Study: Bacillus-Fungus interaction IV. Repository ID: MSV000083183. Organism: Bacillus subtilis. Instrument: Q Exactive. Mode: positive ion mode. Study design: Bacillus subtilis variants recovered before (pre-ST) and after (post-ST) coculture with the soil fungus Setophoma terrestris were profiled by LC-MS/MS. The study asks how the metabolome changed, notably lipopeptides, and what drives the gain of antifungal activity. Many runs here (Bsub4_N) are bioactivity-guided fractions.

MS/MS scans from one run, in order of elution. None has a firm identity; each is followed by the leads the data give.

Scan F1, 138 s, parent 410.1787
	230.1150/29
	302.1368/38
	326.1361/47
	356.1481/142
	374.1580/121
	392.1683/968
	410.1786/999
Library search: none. No confident formula. Mass differences fit H2O to 392.1683, 2 H2O to 374.1580, 3 H2O to 356.1481.

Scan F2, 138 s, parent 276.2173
	86.0964/35
	97.0649/348 "C6H9O+"
	99.9872/35
	107.0856/59 "C8H11+"
	109.0650/34
	109.1010/51 "C8H13+"
	113.0599/33
	123.0803/46 "C8H11O+"
	126.0912/209
	135.1169/999 "C10H15+"
	141.0911/63 "C8H13O2+"
	151.1121/58 "C10H15O+"
	153.1273/160
	169.1225/164
	171.1379/44 "C10H19O2+"
	177.1274/57 "C12H17O+"
	195.1380/986 "C12H19O2+"
	213.1486/236 "C12H21O3+"
Best ion formula, uncertain: C14H30NO4+.

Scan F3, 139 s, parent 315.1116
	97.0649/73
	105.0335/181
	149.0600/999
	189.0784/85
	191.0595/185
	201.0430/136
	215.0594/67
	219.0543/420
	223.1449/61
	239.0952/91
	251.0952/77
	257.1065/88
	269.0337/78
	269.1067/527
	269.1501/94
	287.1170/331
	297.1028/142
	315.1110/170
Likely calcium adduct ion: CaC13H23O6+.

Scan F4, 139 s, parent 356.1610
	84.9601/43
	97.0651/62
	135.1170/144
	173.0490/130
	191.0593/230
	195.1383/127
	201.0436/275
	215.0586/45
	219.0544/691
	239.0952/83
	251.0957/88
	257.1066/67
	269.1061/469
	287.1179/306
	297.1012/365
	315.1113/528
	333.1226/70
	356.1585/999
Best ion formula, uncertain: C19H22N3O4+. This ion alone may not settle the call.

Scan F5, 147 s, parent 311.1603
	104.9923/104
	118.0651/999 "C8H8N+"
	120.0809/109 "C8H10N+"
	142.9729/31
	146.0601/60 "C9H8NO+"
	162.0920/38
	164.0708/327 "C9H10NO2+"
	188.0708/424
	206.0815/928 "C11H12NO3+"
	208.0059/36
	214.8794/33
	234.9967/32
	251.0489/41
	280.8990/31
Best ion formula, uncertain: C15H23N2O5+.

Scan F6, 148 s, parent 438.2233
	178.0867/108 "C10H12NO2+"
	189.1021/33
	217.0974/999 "C12H13N2O2+"
	262.1434/35
	290.1392/57 "C16H20NO4+"
	301.1553/406 "C17H21N2O3+"
	313.1549/210 "C18H21N2O3+"
	402.2014/131 "C21H28N3O5+"
C21H32N3O7+; most likely C21H31N3O7 as [M+H]+. No structure assigned.

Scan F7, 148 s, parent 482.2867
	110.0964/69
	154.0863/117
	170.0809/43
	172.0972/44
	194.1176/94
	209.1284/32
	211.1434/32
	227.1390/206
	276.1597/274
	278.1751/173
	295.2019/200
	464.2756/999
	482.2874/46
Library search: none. Formula candidates: C24H40N3O7+, score 0.74. The first would be C24H39N3O7 as [M+H]+. Assuming C24H40N3O7+: assigned ions: 464.2756 C24H38N3O6+, 295.2019 C16H27N2O3+, 278.1751 C16H24NO3+, 276.1597 C16H22NO3+, 227.1390 C11H19N2O3+, 194.1176 C11H16NO2+, 172.0972 C8H14NO3+, 170.0809 C8H12NO3+, 154.0863 C8H12NO2+, 110.0964 C7H12N+. Mass differences fit H2O to 464.2756.

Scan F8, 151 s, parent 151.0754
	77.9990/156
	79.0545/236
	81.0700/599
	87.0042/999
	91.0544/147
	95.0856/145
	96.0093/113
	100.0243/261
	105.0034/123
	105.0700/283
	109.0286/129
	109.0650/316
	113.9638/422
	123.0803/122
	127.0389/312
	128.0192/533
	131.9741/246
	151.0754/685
The ion is C9H11O2+. Some main peaks are unassigned, so the spectrum may be mixed.

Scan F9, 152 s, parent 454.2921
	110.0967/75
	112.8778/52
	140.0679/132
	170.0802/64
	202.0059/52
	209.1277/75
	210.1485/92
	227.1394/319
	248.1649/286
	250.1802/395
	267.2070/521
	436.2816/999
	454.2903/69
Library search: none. No confident formula. Mass differences fit H2O to 436.2816. Low-mass fragments fit 110.0967 C7H12N+.

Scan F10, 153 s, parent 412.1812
	81.0337/84 "C5H5O+"
	85.0286/856 "C4H5O2+"
	91.0390/96 "C3H7O3+"
	97.0284/189 "C5H5O2+"
	101.0234/903 "C4H5O3+"
	109.0288/156 "C6H5O2+"
	119.0340/364 "C4H7O4+"
	125.0235/246 "C6H5O3+"
	127.0391/688 "C6H7O3+"
	145.0496/848 "C6H9O4+"
	167.0340/383 "C8H7O4+"
	173.0443/82 "C7H9O5+"
	230.0814/433
	245.0657/236
	263.0767/133 "C10H15O8+"
	272.0920/999
	286.1072/143
	370.1297/124
C16H30NO11+; most likely C16H26O11 as [M+NH4]+. No structure assigned.

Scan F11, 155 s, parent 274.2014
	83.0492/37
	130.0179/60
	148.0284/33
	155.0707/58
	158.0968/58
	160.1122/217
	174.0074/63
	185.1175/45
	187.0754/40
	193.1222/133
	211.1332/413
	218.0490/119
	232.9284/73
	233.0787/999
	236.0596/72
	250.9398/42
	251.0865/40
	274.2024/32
The ion is C14H28NO4+. Some main peaks are unassigned, so the spectrum may be mixed.

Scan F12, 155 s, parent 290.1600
	99.0441/264 "C5H7O2+"
	139.0751/36
	141.0910/621 "C8H13O2+"
	167.0704/999
	185.0810/779 "C9H13O4+"
Best ion formula, uncertain: C13H24NO6+.

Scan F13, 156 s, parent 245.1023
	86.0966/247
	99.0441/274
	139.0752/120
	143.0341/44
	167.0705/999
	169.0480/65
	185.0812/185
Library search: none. No confident formula. Mass differences fit C2H4O2 to 185.0812, C6H10O4 to 99.0441. Low-mass fragments fit 86.0966 C5H12N+. Commonly read as 86.0966 (leucine or isoleucine immonium), though other structures fit.

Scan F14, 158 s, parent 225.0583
	91.0181/49
	95.0858/21
	123.0804/19
	149.0596/24 "C9H9O2+"
	151.0391/25 "C8H7O3+"
	165.0369/17
	165.0915/24 "C10H13O2+"
	179.1183/18
	181.0856/18
	191.0709/61 "C11H11O3+"
	192.0782/27
	193.0320/557 "C10H9O2S+"
	197.0637/17
	207.0657/22
	211.0427/103 "C10H11O3S+"
	225.0584/999 "precursor"
Best ion formula, uncertain: C11H13O3S+.

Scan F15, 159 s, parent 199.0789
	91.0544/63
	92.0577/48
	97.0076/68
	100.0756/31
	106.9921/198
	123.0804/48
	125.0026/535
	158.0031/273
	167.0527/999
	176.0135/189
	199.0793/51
C10H15O2S+; most likely C10H14O2S as [M+H]+. No structure assigned. Some main peaks are unassigned, so the spectrum may be mixed.

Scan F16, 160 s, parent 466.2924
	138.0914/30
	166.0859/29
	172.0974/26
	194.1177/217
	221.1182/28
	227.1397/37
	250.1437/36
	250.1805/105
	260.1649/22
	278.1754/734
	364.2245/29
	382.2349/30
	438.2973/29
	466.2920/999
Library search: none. Formula candidates: C24H40N3O6+, score 0.45.

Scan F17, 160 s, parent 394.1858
	91.9049/18
	159.9089/18
	186.9116/18
	233.1289/59
	244.1312/46 "C13H19NNaO2+"
	286.1409/129 "C15H21NNaO3+"
	304.1520/272 "C15H23NNaO4+"
	358.1632/37
	376.1740/225 "C18H27NNaO6+"
	394.1838/999 "precursor"
Best ion formula, uncertain: C18H29NNaO7+.

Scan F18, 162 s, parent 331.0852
	86.9901/48 "C3H3OS+"
	105.0007/135 "C3H5O2S+"
	125.0237/58 "C6H5O3+"
	141.0547/999 "C7H9O3+"
	167.0341/207 "C8H7O4+"
	167.0705/285 "C9H11O3+"
	177.0551/63 "C10H9O3+"
	183.0656/40 "C9H11O4+"
	191.0706/79 "C11H11O3+"
	209.0811/954 "C11H13O4+"
	243.0695/106 "C11H15O4S+"
	285.0792/41 "C13H17O5S+"
	289.0737/51 "C12H17O6S+"
Tentatively 2-hydroxyl-3-pyrenocine-thiopropanoic acid, COc1cc(=O)oc(C)c1C(=O)CC(C)SCC(O)C(=O)O (C14H18O7S, [M+H]+). Class: Organooxygen compounds.
Candidates for C14H18O7S [M+H]+, with the chance of each: 2-hydroxyl-3-pyrenocine-thiopropanoic acid, COc1cc(=O)oc(C)c1C(=O)CC(C)SCC(O)C(=O)O, p=0.64; none of these, p=0.36

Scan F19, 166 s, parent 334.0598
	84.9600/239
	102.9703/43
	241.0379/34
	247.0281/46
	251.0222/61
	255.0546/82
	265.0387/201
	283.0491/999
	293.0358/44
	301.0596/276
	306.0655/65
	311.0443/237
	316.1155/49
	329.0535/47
Reads as metal adduct ion.

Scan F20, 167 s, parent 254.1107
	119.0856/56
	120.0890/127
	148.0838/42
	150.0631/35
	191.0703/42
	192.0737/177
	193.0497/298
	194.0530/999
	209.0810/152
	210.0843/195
Best ion formula, uncertain: C13H17O5+. The selected precursor is its M+1 isotope peak.

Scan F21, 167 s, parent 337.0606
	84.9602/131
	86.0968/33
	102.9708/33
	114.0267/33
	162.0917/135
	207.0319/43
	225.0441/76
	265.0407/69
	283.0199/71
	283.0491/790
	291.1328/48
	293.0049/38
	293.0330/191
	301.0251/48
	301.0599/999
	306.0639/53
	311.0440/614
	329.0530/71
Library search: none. Formula candidates: C13H13N4O5S+, score 0.43.

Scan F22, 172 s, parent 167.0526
	79.0543/38 "C6H7+"
	82.9952/116 "C4H3S+"
	84.9599/524
	91.0544/62 "C7H7+"
	97.0108/203 "C5H5S+"
	102.9703/48
	105.0700/260 "C8H9+"
	111.0263/63 "C6H7S+"
	125.0057/176 "C6H5OS+"
	125.0420/169 "C7H9S+"
	133.0648/166 "C9H9O+"
	134.0186/37
	134.0726/46
	139.0216/42 "C7H7OS+"
	139.0576/103 "C8H11S+"
	143.0161/42
	149.0423/38 "C9H9S+"
	167.0527/999 "precursor"
Best ion formula, uncertain: C9H11OS+.

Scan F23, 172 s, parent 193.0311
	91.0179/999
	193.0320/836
Best ion formula, uncertain: C10H9O2S+. May be an in-source fragment.

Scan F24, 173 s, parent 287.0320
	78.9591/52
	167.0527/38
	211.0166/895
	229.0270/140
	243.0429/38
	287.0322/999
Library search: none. Formula candidates: C10H11N2O6S+, score 0.20; C16H8NaO4+, score 0.12.

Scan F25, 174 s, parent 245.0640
	167.0527/139
	168.0558/63
	169.0479/999 "C6H10NaO4+"
	195.0265/175
	201.0734/184 "C7H14NaO5+"
	213.0371/31
	227.0529/485 "C8H12NaO6+"
Best ion formula, uncertain: C8H14NaO7+.
